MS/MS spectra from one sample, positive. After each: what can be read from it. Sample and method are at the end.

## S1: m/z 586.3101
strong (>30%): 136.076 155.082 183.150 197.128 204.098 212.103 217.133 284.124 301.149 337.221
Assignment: Ion formula probably C26H44N5O10+. This spectrum alone may not be enough to confirm it. tR 301 s.

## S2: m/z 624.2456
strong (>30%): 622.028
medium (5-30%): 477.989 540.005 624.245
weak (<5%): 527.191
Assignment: The ion is C29H39N5NaO7S+. Another ion of the same compound would help confirm this. Some main peaks are unassigned, so the spectrum may be mixed. tR 304 s.

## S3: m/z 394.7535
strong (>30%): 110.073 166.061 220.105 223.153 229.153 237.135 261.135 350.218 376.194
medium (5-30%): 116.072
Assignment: Low-mass fragments fit 116.072 C5H10NO2+. tR 304 s.

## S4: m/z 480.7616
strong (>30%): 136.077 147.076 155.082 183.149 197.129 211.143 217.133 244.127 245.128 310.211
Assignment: Unknown. tR 304 s.

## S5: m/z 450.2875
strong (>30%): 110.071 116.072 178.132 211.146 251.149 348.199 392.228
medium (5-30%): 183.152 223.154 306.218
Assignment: Low-mass fragments fit 116.072 C5H10NO2+. tR 306 s.

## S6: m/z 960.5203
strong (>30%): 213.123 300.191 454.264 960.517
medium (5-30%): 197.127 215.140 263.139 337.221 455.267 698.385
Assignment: Likely formula C49H69N9O11 ([M+H]+, ion C49H70N9O11+). This scan alone may not settle the call. tR 306 s.

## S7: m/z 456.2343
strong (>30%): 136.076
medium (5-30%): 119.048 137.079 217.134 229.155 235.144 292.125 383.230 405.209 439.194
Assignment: Tentative formulas, best first: C21H34N3O8+ 0.09. tR 308 s.

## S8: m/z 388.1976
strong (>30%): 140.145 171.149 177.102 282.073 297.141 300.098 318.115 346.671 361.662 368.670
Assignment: Low-mass fragments fit 140.145 C9H18N+. tR 311 s.

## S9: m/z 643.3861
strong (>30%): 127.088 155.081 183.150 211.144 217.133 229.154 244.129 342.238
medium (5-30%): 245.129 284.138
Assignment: Peaks explained: 229.154 C11H21N2O3+, 217.133 C13H17N2O+, 183.150 C10H19N2O+, 127.088 C6H11N2O+. Tentatively CCC(C)C(NC(=O)C1CCCN1C(=O)C(Cc1ccccc1)NC(=O)C1CCCN1C(=O)CN)C(=O)NC(CC(C)C)C(=O)O or a related isomer (C33H50N6O7, [M+H]+). Likely class: Polypeptides. tR 313 s.
Structure candidates for C33H50N6O7 [M+H]+, most likely first: CCC(C)C(NC(=O)C(NC(=O)C1CCCN1C(=O)C(Cc1ccccc1)NC(=O)C1CCCN1C(=O)CN)C(C)CC)C(=O)O 0.09; CCC(C)C(NC(=O)C1CCCN1C(=O)C(Cc1ccccc1)NC(=O)C1CCCN1C(=O)CN)C(=O)NC(CC(C)C)C(=O)O 0.03; something else 0.88

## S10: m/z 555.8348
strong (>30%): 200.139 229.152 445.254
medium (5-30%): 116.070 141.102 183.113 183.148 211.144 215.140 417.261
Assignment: Low-mass fragments fit 116.070 C5H10NO2+. tR 315 s.

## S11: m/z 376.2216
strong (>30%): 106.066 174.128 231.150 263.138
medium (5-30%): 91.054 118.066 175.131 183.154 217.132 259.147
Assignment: Ion formula probably C20H30N3O4+. This scan alone may not settle the call. tR 315 s.

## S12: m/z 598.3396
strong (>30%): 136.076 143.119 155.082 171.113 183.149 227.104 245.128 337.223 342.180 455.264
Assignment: Unknown. tR 316 s.

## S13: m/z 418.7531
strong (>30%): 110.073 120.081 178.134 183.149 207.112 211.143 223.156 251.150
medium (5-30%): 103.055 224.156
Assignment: Not annotated. tR 317 s.

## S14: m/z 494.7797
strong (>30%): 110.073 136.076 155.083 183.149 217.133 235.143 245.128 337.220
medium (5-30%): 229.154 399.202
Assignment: Not annotated. tR 319 s.

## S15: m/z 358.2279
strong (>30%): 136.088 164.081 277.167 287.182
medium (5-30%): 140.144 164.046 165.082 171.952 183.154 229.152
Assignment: Low-mass fragments fit 140.144 C9H18N+. tR 320 s.

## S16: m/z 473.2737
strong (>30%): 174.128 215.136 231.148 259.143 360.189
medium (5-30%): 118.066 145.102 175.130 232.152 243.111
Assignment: Main product ions: 174.128 C12H16N+, 145.102 C11H13+, 118.066 C8H8N+. Ion formula probably C25H37N4O5+. tR 321 s.

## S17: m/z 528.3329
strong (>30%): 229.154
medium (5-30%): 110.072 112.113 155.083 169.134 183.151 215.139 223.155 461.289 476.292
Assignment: Low-mass fragments fit 112.113 C7H14N+. tR 321 s.

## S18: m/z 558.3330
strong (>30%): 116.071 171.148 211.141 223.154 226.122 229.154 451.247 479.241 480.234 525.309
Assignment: Low-mass fragments fit 116.071 C5H10NO2+. tR 321 s.

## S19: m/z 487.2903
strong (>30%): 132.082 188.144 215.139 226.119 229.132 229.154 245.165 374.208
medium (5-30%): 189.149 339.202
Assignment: Low-mass fragments fit 132.082 C9H10N+. tR 322 s.

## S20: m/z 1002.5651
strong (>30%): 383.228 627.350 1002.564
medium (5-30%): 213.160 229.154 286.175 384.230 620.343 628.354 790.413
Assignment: Likely formula C52H75N9O11 ([M+H]+, ion C52H76N9O11+). tR 323 s.

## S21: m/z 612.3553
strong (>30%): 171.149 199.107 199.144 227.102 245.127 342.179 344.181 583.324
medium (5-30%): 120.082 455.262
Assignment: Low-mass fragments fit 120.082 C8H10N+. tR 324 s.

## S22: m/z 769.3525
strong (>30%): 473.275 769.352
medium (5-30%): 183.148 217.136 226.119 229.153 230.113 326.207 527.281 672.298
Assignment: Likely formula C39H50N6O9 ([M+Na]+, ion C39H50N6NaO9+). Likely class: Polypeptides. Another ion of the same compound would help confirm this. tR 325 s.

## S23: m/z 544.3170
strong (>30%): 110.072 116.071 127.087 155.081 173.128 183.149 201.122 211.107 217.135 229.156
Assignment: Low-mass fragments fit 116.071 C5H10NO2+. tR 325 s.

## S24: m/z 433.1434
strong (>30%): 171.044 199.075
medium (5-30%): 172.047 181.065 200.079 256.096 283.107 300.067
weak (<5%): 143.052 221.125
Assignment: Assigned ions: 283.107 C16H15N2O3+, 256.096 C15H14NO3+. Tentatively CCOc1ccc2ccccc2c1C(=O)NC(C(=O)O)C1NC(C(=O)O)C(C)(C)S1 (C21H24N2O6S, [M+H]+). tR 326 s.
Structure candidates for C21H24N2O6S [M+H]+, most likely first: CCOc1ccc2ccccc2c1C(=O)NC(C(=O)O)C1NC(C(=O)O)C(C)(C)S1 0.67; something else 0.33

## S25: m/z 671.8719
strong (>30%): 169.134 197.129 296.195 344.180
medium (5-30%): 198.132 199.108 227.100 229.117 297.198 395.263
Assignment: No annotation. tR 329 s.

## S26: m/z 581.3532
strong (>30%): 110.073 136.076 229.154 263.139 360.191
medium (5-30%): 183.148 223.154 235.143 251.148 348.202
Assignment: No annotation. tR 331 s.

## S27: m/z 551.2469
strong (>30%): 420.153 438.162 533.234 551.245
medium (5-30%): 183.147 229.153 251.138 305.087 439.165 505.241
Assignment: Neutral losses: H2O to 533.234, CH2O2 to 505.241. Likely formula C27H36N4O7 ([M+Na]+, ion C27H36N4NaO7+). This scan alone may not settle the call. tR 333 s.

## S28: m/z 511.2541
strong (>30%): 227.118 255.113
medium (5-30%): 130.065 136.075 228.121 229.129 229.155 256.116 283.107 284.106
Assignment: Likely formula C27H34N4O6 ([M+H]+, ion C27H35N4O6+). tR 333 s.

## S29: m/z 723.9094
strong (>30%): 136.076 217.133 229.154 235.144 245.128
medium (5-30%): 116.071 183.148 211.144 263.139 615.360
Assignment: Low-mass fragments fit 116.071 C5H10NO2+. tR 334 s.

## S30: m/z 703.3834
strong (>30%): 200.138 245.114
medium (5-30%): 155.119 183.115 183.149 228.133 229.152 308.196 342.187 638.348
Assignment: Not annotated. tR 336 s.

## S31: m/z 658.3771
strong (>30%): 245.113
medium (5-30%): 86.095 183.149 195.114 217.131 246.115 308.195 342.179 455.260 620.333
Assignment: Low-mass fragments fit 86.095 C5H12N+. tR 339 s.

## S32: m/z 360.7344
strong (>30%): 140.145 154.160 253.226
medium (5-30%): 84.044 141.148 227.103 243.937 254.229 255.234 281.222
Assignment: Low-mass fragments fit 154.160 C10H20N+, 140.145 C9H18N+. tR 339 s.

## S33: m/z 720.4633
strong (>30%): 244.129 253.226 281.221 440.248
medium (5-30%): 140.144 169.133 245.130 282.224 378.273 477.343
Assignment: Low-mass fragments fit 140.144 C9H18N+. tR 340 s.

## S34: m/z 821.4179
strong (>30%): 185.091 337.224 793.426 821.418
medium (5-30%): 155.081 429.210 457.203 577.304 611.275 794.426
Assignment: Neutral losses: CO to 793.426. Likely formula C41H56N8O10 ([M+H]+, ion C41H57N8O10+). tR 341 s.

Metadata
Organism: Staphylococcus aureus
Acquired on: maxis
Preparation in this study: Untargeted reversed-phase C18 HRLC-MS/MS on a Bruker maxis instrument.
Run details: medium: CA-MHB
Project: UCSD U01 iARM Preliminary Metabolomics Untargeted RP-C18
Accession: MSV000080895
